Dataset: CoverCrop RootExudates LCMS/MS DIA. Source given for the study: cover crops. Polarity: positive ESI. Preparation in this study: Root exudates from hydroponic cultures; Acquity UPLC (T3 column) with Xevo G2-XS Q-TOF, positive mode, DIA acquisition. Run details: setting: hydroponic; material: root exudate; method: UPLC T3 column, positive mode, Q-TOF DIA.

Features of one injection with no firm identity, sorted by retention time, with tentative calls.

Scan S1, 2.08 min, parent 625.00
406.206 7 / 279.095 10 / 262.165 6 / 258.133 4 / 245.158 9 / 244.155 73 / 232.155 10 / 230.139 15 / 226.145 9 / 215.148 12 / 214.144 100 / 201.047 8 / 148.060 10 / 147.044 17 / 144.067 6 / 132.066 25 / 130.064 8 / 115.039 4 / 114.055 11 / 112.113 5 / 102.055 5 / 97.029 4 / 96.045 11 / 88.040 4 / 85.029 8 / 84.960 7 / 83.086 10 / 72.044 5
Reads as inorganic or metal-containing ion. This scan alone may not settle the call. Confidence 0.78.

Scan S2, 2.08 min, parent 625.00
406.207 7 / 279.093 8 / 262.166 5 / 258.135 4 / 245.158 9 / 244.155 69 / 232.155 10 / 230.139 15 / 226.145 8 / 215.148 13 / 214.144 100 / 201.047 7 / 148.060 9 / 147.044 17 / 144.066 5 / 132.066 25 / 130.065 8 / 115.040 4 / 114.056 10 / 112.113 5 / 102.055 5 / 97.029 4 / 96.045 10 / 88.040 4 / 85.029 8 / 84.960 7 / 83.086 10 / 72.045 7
Reads as inorganic or metal-containing ion. This scan alone may not settle the call. Confidence 0.78.

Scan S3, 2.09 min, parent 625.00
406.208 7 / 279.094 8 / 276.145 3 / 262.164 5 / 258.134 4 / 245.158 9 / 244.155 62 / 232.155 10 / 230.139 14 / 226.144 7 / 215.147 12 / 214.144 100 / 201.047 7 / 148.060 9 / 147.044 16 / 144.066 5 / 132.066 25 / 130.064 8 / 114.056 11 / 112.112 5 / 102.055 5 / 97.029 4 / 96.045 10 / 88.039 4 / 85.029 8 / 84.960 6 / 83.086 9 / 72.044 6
Reads as inorganic or metal-containing ion. This scan alone may not settle the call. Confidence 0.78.

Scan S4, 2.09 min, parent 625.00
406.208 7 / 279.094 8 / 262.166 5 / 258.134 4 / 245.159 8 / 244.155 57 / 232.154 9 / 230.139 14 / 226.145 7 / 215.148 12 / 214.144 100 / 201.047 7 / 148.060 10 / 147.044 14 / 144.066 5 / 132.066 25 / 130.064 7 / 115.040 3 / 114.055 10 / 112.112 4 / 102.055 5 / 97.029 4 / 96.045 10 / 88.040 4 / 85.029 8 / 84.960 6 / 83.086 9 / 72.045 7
Reads as inorganic or metal-containing ion. This scan alone may not settle the call. Confidence 0.78.

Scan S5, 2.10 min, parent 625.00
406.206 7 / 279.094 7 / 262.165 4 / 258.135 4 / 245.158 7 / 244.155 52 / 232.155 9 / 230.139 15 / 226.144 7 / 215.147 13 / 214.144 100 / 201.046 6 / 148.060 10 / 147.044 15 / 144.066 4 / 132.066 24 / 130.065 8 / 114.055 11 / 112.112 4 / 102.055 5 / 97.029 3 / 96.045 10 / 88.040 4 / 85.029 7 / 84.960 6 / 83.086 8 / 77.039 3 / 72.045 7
Reads as inorganic or metal-containing ion. This scan alone may not settle the call. Confidence 0.78.

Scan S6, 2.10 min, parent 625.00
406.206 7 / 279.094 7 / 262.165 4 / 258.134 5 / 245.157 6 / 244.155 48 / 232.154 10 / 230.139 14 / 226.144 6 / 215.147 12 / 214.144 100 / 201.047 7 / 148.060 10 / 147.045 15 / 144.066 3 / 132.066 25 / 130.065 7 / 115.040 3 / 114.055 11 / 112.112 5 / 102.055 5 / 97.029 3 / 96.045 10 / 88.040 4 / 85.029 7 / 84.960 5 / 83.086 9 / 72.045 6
Reads as inorganic or metal-containing ion. This scan alone may not settle the call. Confidence 0.78.

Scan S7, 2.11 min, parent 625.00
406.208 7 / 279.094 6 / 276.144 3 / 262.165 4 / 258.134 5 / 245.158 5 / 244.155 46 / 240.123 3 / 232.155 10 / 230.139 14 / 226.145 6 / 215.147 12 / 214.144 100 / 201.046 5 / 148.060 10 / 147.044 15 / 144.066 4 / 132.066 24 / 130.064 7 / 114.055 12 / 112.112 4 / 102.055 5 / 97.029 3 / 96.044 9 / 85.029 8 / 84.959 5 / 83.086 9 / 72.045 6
Reads as inorganic or metal-containing ion. This scan alone may not settle the call. Confidence 0.78.

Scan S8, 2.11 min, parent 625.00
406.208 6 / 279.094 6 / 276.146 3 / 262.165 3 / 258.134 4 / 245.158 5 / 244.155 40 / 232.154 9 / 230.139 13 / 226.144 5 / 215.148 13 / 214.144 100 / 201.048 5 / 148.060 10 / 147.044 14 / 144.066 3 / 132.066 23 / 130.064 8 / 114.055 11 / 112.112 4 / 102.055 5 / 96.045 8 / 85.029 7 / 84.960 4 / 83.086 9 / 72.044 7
Reads as inorganic or metal-containing ion. This scan alone may not settle the call. Confidence 0.78.

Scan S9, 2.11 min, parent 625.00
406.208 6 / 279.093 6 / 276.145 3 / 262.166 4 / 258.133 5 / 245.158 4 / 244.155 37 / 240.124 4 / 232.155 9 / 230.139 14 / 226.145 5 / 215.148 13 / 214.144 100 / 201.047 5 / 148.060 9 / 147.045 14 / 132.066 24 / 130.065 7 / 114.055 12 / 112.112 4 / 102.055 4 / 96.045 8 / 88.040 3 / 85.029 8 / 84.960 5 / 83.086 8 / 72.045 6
Reads as inorganic or metal-containing ion. This scan alone may not settle the call. Confidence 0.78.

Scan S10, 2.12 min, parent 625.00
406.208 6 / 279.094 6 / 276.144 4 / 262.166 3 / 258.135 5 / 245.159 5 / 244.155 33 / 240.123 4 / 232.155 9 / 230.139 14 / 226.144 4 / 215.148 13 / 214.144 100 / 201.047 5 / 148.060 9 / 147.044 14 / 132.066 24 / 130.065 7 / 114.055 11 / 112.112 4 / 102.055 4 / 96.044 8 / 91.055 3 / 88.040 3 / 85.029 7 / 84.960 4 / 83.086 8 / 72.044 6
Reads as inorganic or metal-containing ion. This scan alone may not settle the call. Confidence 0.78.

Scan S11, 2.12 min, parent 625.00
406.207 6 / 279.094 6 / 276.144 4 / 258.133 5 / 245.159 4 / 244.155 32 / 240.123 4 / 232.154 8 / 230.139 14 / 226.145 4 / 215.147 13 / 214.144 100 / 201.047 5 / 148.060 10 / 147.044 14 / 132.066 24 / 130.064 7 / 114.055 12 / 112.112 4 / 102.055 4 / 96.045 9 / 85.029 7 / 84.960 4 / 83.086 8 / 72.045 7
Reads as inorganic or metal-containing ion. This scan alone may not settle the call. Confidence 0.78.

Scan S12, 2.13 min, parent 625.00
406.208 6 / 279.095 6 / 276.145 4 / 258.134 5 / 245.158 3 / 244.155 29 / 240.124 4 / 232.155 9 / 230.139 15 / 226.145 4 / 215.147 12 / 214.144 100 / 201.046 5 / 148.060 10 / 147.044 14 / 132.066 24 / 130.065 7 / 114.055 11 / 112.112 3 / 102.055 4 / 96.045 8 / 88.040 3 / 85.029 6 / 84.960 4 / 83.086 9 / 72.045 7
Reads as inorganic or metal-containing ion. This scan alone may not settle the call. Confidence 0.78.

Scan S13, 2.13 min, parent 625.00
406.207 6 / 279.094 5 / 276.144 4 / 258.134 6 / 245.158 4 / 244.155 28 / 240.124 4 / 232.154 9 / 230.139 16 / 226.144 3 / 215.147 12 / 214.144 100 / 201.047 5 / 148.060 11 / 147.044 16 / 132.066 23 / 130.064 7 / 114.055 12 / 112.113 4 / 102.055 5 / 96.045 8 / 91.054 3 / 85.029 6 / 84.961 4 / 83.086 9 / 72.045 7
Reads as inorganic or metal-containing ion. This scan alone may not settle the call. Confidence 0.78.

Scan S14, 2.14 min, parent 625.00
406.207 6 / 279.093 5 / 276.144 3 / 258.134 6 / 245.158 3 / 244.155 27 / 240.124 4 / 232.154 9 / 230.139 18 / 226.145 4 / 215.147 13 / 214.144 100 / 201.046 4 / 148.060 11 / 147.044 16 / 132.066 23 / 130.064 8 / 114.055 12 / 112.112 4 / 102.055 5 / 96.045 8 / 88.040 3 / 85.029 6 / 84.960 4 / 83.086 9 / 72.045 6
Reads as inorganic or metal-containing ion. This scan alone may not settle the call. Confidence 0.78.

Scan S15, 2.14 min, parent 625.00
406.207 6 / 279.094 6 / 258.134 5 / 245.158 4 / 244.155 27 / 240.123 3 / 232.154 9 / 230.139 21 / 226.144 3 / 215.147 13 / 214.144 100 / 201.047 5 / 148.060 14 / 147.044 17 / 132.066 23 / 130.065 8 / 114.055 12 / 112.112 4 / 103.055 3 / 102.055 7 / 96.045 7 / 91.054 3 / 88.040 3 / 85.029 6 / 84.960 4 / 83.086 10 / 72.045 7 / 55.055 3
Reads as inorganic or metal-containing ion. This scan alone may not settle the call. Confidence 0.78.

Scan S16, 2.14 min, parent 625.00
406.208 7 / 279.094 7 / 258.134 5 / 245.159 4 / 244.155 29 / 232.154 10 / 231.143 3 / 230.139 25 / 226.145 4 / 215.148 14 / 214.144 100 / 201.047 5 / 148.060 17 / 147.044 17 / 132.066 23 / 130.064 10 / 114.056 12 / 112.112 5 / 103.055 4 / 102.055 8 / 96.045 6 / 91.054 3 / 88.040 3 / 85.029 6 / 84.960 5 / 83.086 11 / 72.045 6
Reads as inorganic or metal-containing ion. This scan alone may not settle the call. Confidence 0.78.

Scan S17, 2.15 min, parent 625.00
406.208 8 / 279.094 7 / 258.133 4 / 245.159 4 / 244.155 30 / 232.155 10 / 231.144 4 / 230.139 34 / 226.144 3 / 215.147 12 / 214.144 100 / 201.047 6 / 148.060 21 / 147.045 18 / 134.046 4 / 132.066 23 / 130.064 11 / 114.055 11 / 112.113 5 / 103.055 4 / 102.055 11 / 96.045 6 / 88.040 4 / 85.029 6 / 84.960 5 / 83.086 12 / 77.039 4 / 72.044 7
Reads as inorganic or metal-containing ion. This scan alone may not settle the call. Confidence 0.78.

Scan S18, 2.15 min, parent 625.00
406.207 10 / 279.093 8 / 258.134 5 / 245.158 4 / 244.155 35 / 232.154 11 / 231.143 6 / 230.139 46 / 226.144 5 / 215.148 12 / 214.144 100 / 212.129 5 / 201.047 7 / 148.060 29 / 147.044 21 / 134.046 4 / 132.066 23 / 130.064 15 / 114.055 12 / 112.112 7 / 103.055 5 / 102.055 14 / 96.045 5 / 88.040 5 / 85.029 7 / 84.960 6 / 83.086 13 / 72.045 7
Reads as inorganic or metal-containing ion. This scan alone may not settle the call. Confidence 0.78.

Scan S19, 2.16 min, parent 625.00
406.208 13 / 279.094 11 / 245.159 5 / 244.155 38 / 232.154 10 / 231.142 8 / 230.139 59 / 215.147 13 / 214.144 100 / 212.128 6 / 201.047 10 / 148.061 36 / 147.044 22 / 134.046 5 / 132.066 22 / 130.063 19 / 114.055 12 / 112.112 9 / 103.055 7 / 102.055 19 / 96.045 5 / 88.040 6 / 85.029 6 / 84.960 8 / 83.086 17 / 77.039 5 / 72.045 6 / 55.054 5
Reads as inorganic or metal-containing ion. This scan alone may not settle the call. Confidence 0.78.
